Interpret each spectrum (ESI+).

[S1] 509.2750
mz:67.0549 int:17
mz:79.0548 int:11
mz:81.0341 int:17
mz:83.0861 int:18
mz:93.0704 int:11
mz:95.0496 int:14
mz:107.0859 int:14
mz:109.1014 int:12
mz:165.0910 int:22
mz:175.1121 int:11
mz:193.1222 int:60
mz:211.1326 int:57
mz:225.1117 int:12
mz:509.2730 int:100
Ion formula probably C27H41O9+. Estimated probability 0.79. Eluted at 5.2 min.
Assigned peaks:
- 509.2730 = precursor
- 225.1117 = C12H17O4+
- 211.1326 = C12H19O3+
- 193.1222 = C12H17O2+
- 175.1121 = C12H15O+
- 165.0910 = C10H13O2+
- 109.1014 = C8H13+
- 107.0859 = C8H11+
- 95.0496 = C6H7O+
- 93.0704 = C7H9+
- 83.0861 = C6H11+
- 81.0341 = C5H5O+
- 79.0548 = C6H7+
- 67.0549 = C5H7+

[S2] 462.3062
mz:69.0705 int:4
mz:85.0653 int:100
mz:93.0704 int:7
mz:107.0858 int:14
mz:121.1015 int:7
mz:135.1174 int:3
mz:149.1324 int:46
Ion C23H44NO8+, likely [M+NH4]+ of C23H40O8; structure open. Estimated probability 0.77. Eluted at 5.1 min.
Assigned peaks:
- 149.1324 = C11H17+
- 121.1015 = C9H13+
- 107.0858 = C8H11+
- 93.0704 = C7H9+
- 85.0653 = C5H9O+

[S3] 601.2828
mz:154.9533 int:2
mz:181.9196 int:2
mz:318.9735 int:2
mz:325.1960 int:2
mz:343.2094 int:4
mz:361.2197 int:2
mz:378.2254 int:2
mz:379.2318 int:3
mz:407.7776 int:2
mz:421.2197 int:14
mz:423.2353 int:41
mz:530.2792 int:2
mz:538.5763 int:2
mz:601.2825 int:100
Ion formula probably C27H46NaO13+. Estimated probability 0.61. Eluted at 4.6 min.
Assigned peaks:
- 601.2825 = precursor
- 423.2353 = C21H36NaO7+ (C6H10O6 lost)
- 421.2197 = C21H34NaO7+ (C6H12O6 lost)
- 379.2318 = C18H35O8+
- 361.2197 = C16H34NaO7+
- 343.2094 = C16H32NaO6+
- 325.1960 = C25H25+

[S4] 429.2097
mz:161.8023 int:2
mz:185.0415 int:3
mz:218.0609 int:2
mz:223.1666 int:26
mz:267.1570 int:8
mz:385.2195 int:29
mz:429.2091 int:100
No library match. Tentative formulas, best first: C19H34NaO9+ (84% of fragment height). Neutral losses: CO2 to 385.2195, C6H10O5 to 267.1570. Eluted at 4.9 min.

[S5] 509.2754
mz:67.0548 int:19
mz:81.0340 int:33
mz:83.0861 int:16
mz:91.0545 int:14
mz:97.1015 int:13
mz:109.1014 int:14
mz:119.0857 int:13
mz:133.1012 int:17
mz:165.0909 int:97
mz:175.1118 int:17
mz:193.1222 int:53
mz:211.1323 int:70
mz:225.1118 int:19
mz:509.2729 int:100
Ion formula probably C27H41O9+. A better scan would help confirm this. Estimated probability 0.78. Eluted at 5.2 min.
Assigned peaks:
- 509.2729 = precursor
- 225.1118 = C12H17O4+
- 211.1323 = C12H19O3+
- 193.1222 = C12H17O2+
- 175.1118 = C12H15O+
- 165.0909 = C10H13O2+
- 133.1012 = C10H13+
- 119.0857 = C9H11+
- 109.1014 = C8H13+
- 97.1015 = C7H13+
- 91.0545 = C7H7+
- 83.0861 = C6H11+
- 81.0340 = C5H5O+
- 67.0548 = C5H7+

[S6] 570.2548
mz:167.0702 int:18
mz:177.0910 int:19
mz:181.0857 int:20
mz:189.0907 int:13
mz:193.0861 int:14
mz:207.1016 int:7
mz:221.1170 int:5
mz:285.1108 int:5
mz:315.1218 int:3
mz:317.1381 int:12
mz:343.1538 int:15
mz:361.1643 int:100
[M+NH4]+ of C27H36O12; a weak lead is COc1cc(C2Oc3c(OC)cc(CCCO)cc3C2COC2OC(CO)C(O)C(O)C2O)cc(OC)c1O or something close to it. Class: 2-arylbenzofuran flavonoids. Estimated probability 0.52. Eluted at 4.6 min.
Assigned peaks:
- 361.1643 = C20H25O6+
- 343.1538 = C20H23O5+
- 317.1381 = C18H21O5+
- 221.1170 = C13H17O3+
- 207.1016 = C12H15O3+
- 193.0861 = C11H13O3+
- 189.0907 = C12H13O2+
- 181.0857 = C10H13O3+
- 177.0910 = C11H13O2+
- 167.0702 = C9H11O3+

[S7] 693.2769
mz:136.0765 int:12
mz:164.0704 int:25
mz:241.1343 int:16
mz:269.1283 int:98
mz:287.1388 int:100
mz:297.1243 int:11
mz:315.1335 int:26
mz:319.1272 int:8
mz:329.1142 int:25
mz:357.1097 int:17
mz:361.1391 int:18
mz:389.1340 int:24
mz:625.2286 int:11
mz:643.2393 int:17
Ion C35H41N4O11+, likely [M+H]+ of C35H40N4O11; structure open. Estimated probability 0.81. Eluted at 4.8 min.
Assigned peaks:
- 643.2393 = C34H35N4O9+ (CH6O2 lost)
- 625.2286 = C34H33N4O8+ (CH8O3 lost)
- 389.1340 = C19H21N2O7+
- 361.1391 = C18H21N2O6+
- 357.1097 = C18H17N2O6+
- 329.1142 = C17H17N2O5+
- 315.1335 = C17H19N2O4+
- 297.1243 = C17H17N2O3+
- 287.1388 = C16H19N2O3+
- 269.1283 = C16H17N2O2+
- 241.1343 = C15H17N2O+
- 164.0704 = C9H10NO2+
- 136.0765 = C8H10NO+

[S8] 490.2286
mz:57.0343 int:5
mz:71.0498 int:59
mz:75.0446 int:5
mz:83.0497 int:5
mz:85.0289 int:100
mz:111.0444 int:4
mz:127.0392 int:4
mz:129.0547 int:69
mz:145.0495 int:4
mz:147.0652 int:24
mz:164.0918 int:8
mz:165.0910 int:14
[M+NH4]+ of C22H32O11; a weak lead is Eugenol rutinoside, C=CCc1ccc(OC2OC(COC3OC(C)C(O)C(O)C3O)C(O)C(O)C2O)c(OC)c1 or something close to it. Estimated probability 0.52. Eluted at 4.8 min.
Ranked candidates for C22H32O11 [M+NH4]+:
- Eugenol rutinoside, C=CCc1ccc(OC2OC(COC3OC(C)C(O)C(O)C3O)C(O)C(O)C2O)c(OC)c1 (0.35)
- none of these (0.65)
Assigned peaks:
- 165.0910 = C10H13O2+
- 164.0918 = C6H14NO4+
- 147.0652 = C6H11O4+
- 129.0547 = C6H9O3+
- 127.0392 = C6H7O3+
- 111.0444 = C6H7O2+
- 85.0289 = C4H5O2+
- 83.0497 = C5H7O+
- 75.0446 = C3H7O2+
- 71.0498 = C4H7O+
- 57.0343 = C3H5O+

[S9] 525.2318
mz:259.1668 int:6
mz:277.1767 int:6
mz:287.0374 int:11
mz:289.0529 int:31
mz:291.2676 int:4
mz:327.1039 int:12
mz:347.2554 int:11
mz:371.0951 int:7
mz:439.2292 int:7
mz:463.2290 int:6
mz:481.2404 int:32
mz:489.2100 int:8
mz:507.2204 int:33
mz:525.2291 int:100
Ion C24H38NaO11+, likely [M+Na]+ of C24H38O11; structure open. Estimated probability 0.86. Eluted at 5.1 min.
Assigned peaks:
- 525.2291 = precursor
- 507.2204 = C24H36NaO10+ (H2O lost)
- 481.2404 = C23H38NaO9+ (CO2 lost)
- 463.2290 = C23H36NaO8+ (CH2O3 lost)
- 439.2292 = C21H36NaO8+ (C3H2O3 lost)
- 371.0951 = C14H20NaO10+ (C10H18O lost)
- 347.2554 = C20H36NaO3+ (C4H2O8 lost)
- 327.1039 = C13H20NaO8+ (C11H18O3 lost)
- 289.0529 = C9H14NaO9+
- 287.0374 = C9H12NaO9+
- 277.1767 = C15H26NaO3+
- 259.1668 = C15H24NaO2+

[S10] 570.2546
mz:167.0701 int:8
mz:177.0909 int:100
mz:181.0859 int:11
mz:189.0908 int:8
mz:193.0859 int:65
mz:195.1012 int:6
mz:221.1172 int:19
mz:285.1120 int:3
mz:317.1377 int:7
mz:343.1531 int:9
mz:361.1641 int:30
[M+NH4]+ of C27H36O12; a weak lead is COc1cc(C2Oc3c(OC)cc(CCCO)cc3C2COC2OC(CO)C(O)C(O)C2O)cc(OC)c1O or something close to it. Class: 2-arylbenzofuran flavonoids. Estimated probability 0.52. Eluted at 4.7 min.
Ranked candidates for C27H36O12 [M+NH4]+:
- COc1cc(C2Oc3c(OC)cc(CCCO)cc3C2COC2OC(CO)C(O)C(O)C2O)cc(OC)c1O (0.25)
- none of these (0.75)
Assigned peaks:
- 361.1641 = C20H25O6+
- 343.1531 = C20H23O5+
- 317.1377 = C18H21O5+
- 221.1172 = C13H17O3+
- 195.1012 = C11H15O3+
- 193.0859 = C11H13O3+
- 189.0908 = C12H13O2+
- 181.0859 = C10H13O3+
- 177.0909 = C11H13O2+
- 167.0701 = C9H11O3+

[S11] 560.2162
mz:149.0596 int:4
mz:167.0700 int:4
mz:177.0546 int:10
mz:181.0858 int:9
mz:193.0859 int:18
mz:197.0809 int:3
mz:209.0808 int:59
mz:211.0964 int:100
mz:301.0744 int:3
Ion C25H38NO11S+, likely [M+NH4]+ of C25H34O11S; structure open. Another ion of the same compound would help confirm this. Estimated probability 0.71. Eluted at 4.9 min.
Assigned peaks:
- 211.0964 = C11H15O4+
- 209.0808 = C11H13O4+
- 193.0859 = C11H13O3+
- 181.0858 = C10H13O3+
- 177.0546 = C10H9O3+
- 149.0596 = C9H9O2+

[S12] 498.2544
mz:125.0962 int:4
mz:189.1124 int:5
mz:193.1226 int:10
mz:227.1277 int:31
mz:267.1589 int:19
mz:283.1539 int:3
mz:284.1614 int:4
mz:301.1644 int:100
Ion C21H40NO12+, likely [M+NH4]+ of C21H36O12; structure open. A better scan would help confirm this. Estimated probability 0.74. Eluted at 4.9 min.
Assigned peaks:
- 301.1644 = C15H25O6+ (C6H15NO6 lost)
- 267.1589 = C15H23O4+
- 227.1277 = C12H19O4+
- 193.1226 = C12H17O2+
- 189.1124 = C9H17O4+

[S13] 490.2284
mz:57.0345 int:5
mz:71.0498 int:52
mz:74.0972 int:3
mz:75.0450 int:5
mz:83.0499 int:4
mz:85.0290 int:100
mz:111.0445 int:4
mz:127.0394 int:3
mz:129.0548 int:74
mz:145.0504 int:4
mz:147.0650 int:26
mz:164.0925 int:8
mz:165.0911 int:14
[M+NH4]+ of C22H32O11; a weak lead is Eugenol rutinoside, C=CCc1ccc(OC2OC(COC3OC(C)C(O)C(O)C3O)C(O)C(O)C2O)c(OC)c1 or something close to it. Estimated probability 0.52. Eluted at 4.8 min.
Ranked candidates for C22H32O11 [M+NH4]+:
- Eugenol rutinoside, C=CCc1ccc(OC2OC(COC3OC(C)C(O)C(O)C3O)C(O)C(O)C2O)c(OC)c1 (0.35)
- none of these (0.65)
Assigned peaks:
- 165.0911 = C10H13O2+
- 164.0925 = C6H14NO4+
- 147.0650 = C6H11O4+
- 129.0548 = C6H9O3+
- 85.0290 = C4H5O2+
- 83.0499 = C5H7O+
- 75.0450 = C3H7O2+
- 71.0498 = C4H7O+
- 57.0345 = C3H5O+

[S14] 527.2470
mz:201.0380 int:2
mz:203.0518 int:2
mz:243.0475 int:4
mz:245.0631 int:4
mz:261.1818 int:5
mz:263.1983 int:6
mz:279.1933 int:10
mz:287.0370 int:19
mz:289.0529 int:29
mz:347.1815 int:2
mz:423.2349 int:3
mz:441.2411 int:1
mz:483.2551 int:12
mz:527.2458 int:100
Ion C24H40NaO11+, likely [M+Na]+ of C24H40O11; structure open. Estimated probability 0.87. Eluted at 5.2 min.
Assigned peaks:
- 527.2458 = precursor
- 483.2551 = C23H40NaO9+ (CO2 lost)
- 423.2349 = C21H36NaO7+ (C3H4O4 lost)
- 347.1815 = C18H28NaO5+ (C6H12O6 lost)
- 289.0529 = C9H14NaO9+
- 287.0370 = C9H12NaO9+
- 279.1933 = C15H28NaO3+
- 263.1983 = C15H28NaO2+
- 261.1818 = C15H26NaO2+
- 245.0631 = C8H14NaO7+
- 243.0475 = C8H12NaO7+
- 203.0518 = C6H12NaO6+
- 201.0380 = C6H10NaO6+

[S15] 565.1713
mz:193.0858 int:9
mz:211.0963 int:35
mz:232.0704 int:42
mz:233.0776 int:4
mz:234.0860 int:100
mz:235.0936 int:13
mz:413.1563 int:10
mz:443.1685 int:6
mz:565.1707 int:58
Ion C25H34NaO11S+, likely [M+Na]+ of C25H34O11S; structure open. Estimated probability 0.76. Eluted at 4.9 min.
Assigned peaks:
- 565.1707 = precursor
- 413.1563 = C21H26NaO7+ (C4H8O4S lost)
- 235.0936 = C11H16NaO4+
- 234.0860 = C11H15NaO4+•
- 233.0776 = C11H14NaO4+
- 232.0704 = C11H13NaO4+•
- 211.0963 = C11H15O4+
- 193.0858 = C11H13O3+

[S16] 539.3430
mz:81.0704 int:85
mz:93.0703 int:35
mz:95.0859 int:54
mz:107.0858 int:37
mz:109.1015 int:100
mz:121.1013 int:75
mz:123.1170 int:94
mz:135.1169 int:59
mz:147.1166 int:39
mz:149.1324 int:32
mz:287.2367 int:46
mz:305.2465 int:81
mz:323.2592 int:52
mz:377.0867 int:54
Ion formula probably C26H51O11+. Another ion of the same compound would help confirm this. Estimated probability 0.65. Eluted at 4.6 min.
Assigned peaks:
- 287.2367 = C20H31O+
- 149.1324 = C11H17+
- 147.1166 = C11H15+
- 135.1169 = C10H15+
- 123.1170 = C9H15+
- 121.1013 = C9H13+
- 109.1015 = C8H13+
- 107.0858 = C8H11+
- 95.0859 = C7H11+
- 93.0703 = C7H9+
- 81.0704 = C6H9+

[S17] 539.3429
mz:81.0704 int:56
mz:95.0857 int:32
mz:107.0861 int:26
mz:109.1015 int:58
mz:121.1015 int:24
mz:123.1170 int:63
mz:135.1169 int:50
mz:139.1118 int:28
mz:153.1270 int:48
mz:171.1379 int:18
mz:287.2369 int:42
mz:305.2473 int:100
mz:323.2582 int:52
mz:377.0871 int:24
Ion formula probably C26H51O11+. Another ion of the same compound would help confirm this. Estimated probability 0.69. Eluted at 4.6 min.
Assigned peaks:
- 287.2369 = C20H31O+
- 171.1379 = C10H19O2+
- 153.1270 = C10H17O+
- 139.1118 = C9H15O+
- 135.1169 = C10H15+
- 123.1170 = C9H15+
- 121.1015 = C9H13+
- 109.1015 = C8H13+
- 107.0861 = C8H11+
- 95.0857 = C7H11+
- 81.0704 = C6H9+

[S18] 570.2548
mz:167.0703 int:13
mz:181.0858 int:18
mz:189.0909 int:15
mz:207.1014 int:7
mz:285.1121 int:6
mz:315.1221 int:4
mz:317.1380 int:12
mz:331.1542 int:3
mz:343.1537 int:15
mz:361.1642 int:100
[M+NH4]+ of C27H36O12; a weak lead is COc1cc(C2Oc3c(OC)cc(CCCO)cc3C2COC2OC(CO)C(O)C(O)C2O)cc(OC)c1O or something close to it. Class: 2-arylbenzofuran flavonoids. Estimated probability 0.52. Eluted at 4.6 min.
Assigned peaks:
- 361.1642 = C20H25O6+
- 343.1537 = C20H23O5+
- 317.1380 = C18H21O5+
- 315.1221 = C18H19O5+
- 285.1121 = C17H17O4+
- 207.1014 = C12H15O3+
- 189.0909 = C12H13O2+
- 181.0858 = C10H13O3+
- 167.0703 = C9H11O3+

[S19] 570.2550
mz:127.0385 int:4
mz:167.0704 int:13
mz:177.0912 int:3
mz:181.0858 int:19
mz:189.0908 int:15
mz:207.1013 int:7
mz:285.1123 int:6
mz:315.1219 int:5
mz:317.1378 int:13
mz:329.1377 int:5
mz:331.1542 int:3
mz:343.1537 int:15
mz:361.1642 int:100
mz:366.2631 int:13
[M+NH4]+ of C27H36O12; a weak lead is COc1cc(C2Oc3c(OC)cc(CCCO)cc3C2COC2OC(CO)C(O)C(O)C2O)cc(OC)c1O or something close to it. Class: 2-arylbenzofuran flavonoids. Estimated probability 0.52. Eluted at 4.6 min.
Assigned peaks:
- 366.2631 = C21H36NO4+
- 361.1642 = C20H25O6+
- 343.1537 = C20H23O5+
- 329.1377 = C19H21O5+
- 317.1378 = C18H21O5+
- 315.1219 = C18H19O5+
- 285.1123 = C17H17O4+
- 207.1013 = C12H15O3+
- 189.0908 = C12H13O2+
- 181.0858 = C10H13O3+
- 167.0704 = C9H11O3+
- 127.0385 = C6H7O3+

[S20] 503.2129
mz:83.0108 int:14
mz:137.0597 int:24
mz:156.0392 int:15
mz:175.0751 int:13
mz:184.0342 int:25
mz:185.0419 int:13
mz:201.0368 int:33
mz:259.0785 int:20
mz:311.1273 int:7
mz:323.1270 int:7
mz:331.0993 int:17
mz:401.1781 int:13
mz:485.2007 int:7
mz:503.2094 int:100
Ion formula probably C21H36NaO12+. A better scan would help confirm this. Estimated probability 0.78. Eluted at 4.8 min.
Assigned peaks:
- 503.2094 = precursor
- 485.2007 = C21H34NaO11+ (H2O lost)
- 401.1781 = C17H30NaO9+ (C4H6O3 lost)
- 331.0993 = C12H20NaO9+ (C9H16O3 lost)
- 259.0785 = C9H16NaO7+
- 201.0368 = C6H10NaO6+
- 185.0419 = C6H10NaO5+
- 175.0751 = C11H11O2+
- 137.0597 = C8H9O2+
- 83.0108 = C2H4NaO2+

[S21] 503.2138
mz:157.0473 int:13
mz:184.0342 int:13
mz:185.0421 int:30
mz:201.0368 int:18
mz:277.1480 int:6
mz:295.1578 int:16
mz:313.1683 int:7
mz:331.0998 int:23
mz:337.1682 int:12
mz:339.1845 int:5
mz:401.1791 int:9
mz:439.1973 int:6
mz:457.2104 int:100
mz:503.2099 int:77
Ion formula probably C23H35O12+. A better scan would help confirm this. Eluted at 4.9 min.

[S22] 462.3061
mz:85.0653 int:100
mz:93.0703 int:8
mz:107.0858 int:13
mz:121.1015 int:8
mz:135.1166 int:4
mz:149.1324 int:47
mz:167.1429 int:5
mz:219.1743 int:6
Ion C23H44NO8+, likely [M+NH4]+ of C23H40O8; structure open. Estimated probability 0.77. Eluted at 5.1 min.
Assigned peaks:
- 219.1743 = C15H23O+
- 167.1429 = C11H19O+
- 149.1324 = C11H17+
- 135.1166 = C10H15+
- 121.1015 = C9H13+
- 107.0858 = C8H11+
- 93.0703 = C7H9+
- 85.0653 = C5H9O+

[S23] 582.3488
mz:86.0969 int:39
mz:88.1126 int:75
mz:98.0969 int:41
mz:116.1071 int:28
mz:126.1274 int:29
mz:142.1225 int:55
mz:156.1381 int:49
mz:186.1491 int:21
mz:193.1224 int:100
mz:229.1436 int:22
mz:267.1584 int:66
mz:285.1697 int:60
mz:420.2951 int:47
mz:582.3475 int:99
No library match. Tentative formulas, best first: C27H52NO12+ (100% of fragment height). Under C27H52NO12+: fragments: 420.2951 C21H42NO7+, 285.1697 C15H25O5+, 267.1584 C15H23O4+, 229.1436 C12H21O4+, 193.1224 C12H17O2+, 186.1491 C10H20NO2+, 156.1381 C9H18NO+. Neutral losses: C6H10O5 to 420.2951. Eluted at 5.0 min.

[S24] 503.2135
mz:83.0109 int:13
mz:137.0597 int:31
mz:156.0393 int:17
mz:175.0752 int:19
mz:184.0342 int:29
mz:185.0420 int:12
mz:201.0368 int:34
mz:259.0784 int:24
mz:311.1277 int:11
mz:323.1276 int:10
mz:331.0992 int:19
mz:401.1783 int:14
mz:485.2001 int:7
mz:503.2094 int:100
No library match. No formula scored well. Eluted at 4.7 min.

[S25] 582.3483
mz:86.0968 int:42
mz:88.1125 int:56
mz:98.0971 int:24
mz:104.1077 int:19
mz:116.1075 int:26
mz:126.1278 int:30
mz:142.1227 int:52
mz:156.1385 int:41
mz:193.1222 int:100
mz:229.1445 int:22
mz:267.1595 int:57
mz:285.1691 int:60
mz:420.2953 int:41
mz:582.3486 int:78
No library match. Tentative formulas, best first: C27H52NO12+ (97% of fragment height). Under C27H52NO12+: main product ions: 420.2953 C21H42NO7+, 285.1691 C15H25O5+, 267.1595 C15H23O4+, 229.1445 C12H21O4+, 193.1222 C12H17O2+, 156.1385 C9H18NO+. Neutral losses: C6H10O5 to 420.2953. Eluted at 4.9 min.

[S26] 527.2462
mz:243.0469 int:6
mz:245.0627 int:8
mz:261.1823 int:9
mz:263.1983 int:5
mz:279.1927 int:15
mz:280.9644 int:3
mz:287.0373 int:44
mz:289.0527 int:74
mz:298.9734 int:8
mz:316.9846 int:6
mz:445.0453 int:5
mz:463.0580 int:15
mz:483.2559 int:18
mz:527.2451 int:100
Ion C24H40NaO11+, likely [M+Na]+ of C24H40O11; structure open. Estimated probability 0.87. Eluted at 5.2 min.
Assigned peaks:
- 527.2451 = precursor
- 483.2559 = C23H40NaO9+ (CO2 lost)
- 289.0527 = C9H14NaO9+
- 287.0373 = C9H12NaO9+
- 279.1927 = C15H28NaO3+
- 263.1983 = C15H28NaO2+
- 261.1823 = C15H26NaO2+
- 245.0627 = C8H14NaO7+
- 243.0469 = C8H12NaO7+

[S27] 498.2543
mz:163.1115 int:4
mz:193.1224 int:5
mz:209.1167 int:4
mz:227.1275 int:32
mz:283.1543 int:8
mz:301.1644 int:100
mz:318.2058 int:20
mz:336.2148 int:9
Ion formula probably C21H40NO12+. A better scan would help confirm this. Estimated probability 0.89. Eluted at 4.8 min.
Assigned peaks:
- 318.2058 = C19H28NO3+ (C2H12O9 lost)
- 301.1644 = C15H25O6+ (C6H15NO6 lost)
- 227.1275 = C12H19O4+
- 209.1167 = C12H17O3+
- 193.1224 = C12H17O2+
- 163.1115 = C11H15O+

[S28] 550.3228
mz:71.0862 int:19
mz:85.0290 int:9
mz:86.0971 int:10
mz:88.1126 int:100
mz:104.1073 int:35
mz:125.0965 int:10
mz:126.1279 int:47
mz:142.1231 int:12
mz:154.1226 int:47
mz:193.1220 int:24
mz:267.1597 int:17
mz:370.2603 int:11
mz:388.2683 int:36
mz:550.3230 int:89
Ion formula probably C26H48NO11+. Estimated probability 0.79. Eluted at 4.8 min.
Assigned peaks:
- 550.3230 = precursor
- 388.2683 = C20H38NO6+ (C6H10O5 lost)
- 370.2603 = C20H36NO5+ (C6H12O6 lost)
- 267.1597 = C15H23O4+
- 193.1220 = C12H17O2+
- 154.1226 = C9H16NO+
- 142.1231 = C8H16NO+
- 126.1279 = C8H16N+
- 125.0965 = C8H13O+
- 104.1073 = C5H14NO+
- 88.1126 = C5H14N+
- 86.0971 = C5H12N+
- 85.0290 = C4H5O2+
- 71.0862 = C5H11+

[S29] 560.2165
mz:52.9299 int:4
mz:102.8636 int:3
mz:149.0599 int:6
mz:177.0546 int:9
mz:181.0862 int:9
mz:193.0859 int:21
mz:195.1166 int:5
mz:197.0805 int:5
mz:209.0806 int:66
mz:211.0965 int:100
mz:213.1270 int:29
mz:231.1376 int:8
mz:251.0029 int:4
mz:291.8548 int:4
Ion C25H38NO11S+, likely [M+NH4]+ of C25H34O11S; structure open. Another ion of the same compound would help confirm this. Estimated probability 0.70. Eluted at 5.0 min.
Assigned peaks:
- 231.1376 = C15H19O2+
- 213.1270 = C15H17O+
- 211.0965 = C11H15O4+
- 209.0806 = C11H13O4+
- 197.0805 = C10H13O4+
- 195.1166 = C15H15+
- 193.0859 = C11H13O3+
- 181.0862 = C10H13O3+
- 177.0546 = C10H9O3+
- 149.0599 = C9H9O2+

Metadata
Organism: Malvaviscus arboreus
Acquired on: Orbitrap Fusion
Setting: botanical garden, adult live plants
Material: leaf
Dataset: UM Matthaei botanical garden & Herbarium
Keywords: Plant peptides
Repository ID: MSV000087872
